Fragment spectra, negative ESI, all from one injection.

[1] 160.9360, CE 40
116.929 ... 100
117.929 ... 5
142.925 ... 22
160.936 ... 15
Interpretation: Reads as inorganic or metal-containing ion. RT 958 s.

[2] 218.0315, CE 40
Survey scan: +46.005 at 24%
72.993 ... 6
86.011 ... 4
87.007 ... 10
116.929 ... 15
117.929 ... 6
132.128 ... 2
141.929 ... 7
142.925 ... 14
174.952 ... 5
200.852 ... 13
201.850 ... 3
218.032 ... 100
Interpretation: Reads as inorganic or metal-containing ion. RT 956 s.

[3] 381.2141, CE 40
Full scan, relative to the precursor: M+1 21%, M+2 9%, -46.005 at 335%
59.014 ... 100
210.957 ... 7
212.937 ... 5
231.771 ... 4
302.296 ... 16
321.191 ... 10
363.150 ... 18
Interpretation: Formula candidates: C17H33O9-, score 0.21. RT 957 s.

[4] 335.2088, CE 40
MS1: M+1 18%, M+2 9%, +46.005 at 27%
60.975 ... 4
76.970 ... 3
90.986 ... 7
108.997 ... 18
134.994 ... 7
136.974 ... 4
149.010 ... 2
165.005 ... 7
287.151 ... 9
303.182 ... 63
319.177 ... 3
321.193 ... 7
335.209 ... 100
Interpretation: Formula candidates: C16H31O7-, score 0.85. If right, neutral C16H32O7, [M-H]-. Under C16H31O7-: fragments: 321.193 C15H29O7-, 319.177 C15H27O7-, 303.182 C15H27O6-, 287.151 C14H23O6-, 165.005 C4H5O7-, 136.974 C2HO7-, 134.994 C3H3O6-. Losses from the precursor: CH4O to 303.182. RT 962 s.

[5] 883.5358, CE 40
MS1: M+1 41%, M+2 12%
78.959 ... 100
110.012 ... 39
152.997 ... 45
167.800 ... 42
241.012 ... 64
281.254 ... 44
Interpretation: C47H80O13P-; most likely C47H81O13P as [M-H]-. No structure assigned. Likely class: Glycerophospholipids. RT 963 s.
Assigned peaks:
241.012 = C6H10O8P-
152.997 = C3H6O5P-
78.959 = O3P-

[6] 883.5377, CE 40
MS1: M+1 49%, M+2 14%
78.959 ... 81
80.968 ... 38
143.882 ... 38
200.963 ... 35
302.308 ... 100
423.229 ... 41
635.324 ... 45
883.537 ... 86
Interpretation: Best ion formula, uncertain: C47H80O13P-. A better scan would help confirm this. RT 962 s.

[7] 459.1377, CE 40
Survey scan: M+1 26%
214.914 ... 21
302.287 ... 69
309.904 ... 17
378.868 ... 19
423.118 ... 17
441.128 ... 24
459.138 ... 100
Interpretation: Losses from the precursor: H2O to 441.128, 2 H2O to 423.118. RT 954 s.

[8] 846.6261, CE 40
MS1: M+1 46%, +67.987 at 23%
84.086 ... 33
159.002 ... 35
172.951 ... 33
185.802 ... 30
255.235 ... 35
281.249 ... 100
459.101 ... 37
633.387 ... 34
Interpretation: Best ion formula, uncertain: C46H89NO10P-. RT 954 s.

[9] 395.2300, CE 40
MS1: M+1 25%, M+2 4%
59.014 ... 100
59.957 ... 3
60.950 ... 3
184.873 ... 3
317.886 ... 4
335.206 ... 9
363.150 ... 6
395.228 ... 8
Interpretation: Formula candidates: C18H35O9-, score 0.54. RT 962 s.

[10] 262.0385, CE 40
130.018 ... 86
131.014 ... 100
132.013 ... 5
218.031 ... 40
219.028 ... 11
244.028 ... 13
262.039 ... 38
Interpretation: Reads as metal adduct ion. RT 956 s.

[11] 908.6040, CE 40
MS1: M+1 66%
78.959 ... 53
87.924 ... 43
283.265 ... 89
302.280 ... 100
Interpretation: The ion is C50H87NO11P-. A better scan would help confirm this. RT 961 s.
Assigned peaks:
283.265 = C18H35O2-
78.959 = O3P-

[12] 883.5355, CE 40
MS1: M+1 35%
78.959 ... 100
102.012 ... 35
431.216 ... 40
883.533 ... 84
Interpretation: C47H80O13P-; most likely C47H81O13P as [M-H]-. No structure assigned. Likely class: Glycerophospholipids. A better scan would help confirm this. RT 961 s.
Assigned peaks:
883.533 = C47H80O13P- (precursor)
78.959 = O3P-

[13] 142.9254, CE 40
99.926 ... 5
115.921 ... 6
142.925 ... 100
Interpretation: Best ion formula, uncertain: C3BrN2-. RT 959 s.

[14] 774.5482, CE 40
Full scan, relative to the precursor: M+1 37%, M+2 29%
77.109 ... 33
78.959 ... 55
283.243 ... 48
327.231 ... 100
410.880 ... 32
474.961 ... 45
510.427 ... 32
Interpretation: Best ion formula, uncertain: C45H77NO7P-. RT 962 s.
Assigned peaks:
327.231 = C15H36O5P-
283.243 = C21H31-
78.959 = O3P-

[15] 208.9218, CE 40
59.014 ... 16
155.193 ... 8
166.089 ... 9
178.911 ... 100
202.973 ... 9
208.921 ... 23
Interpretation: Losses from the precursor: CH2O to 178.911. The spectrum may be mixed. RT 957 s.

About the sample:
Sample origin: Mus musculus
Acquired on: Thermo Q Exactive HF hybrid Orbitrap
Study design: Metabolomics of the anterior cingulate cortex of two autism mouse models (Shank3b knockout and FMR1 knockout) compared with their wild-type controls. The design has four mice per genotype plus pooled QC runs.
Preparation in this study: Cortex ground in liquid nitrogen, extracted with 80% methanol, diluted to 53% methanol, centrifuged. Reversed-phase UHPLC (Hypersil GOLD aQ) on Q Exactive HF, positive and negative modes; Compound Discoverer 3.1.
Sample metadata: material: anterior cingulate cortex; strain: C57 (wild-type control for Shank3b); genotype: wild type; sample source: Anterior Cingulate Cortex
Data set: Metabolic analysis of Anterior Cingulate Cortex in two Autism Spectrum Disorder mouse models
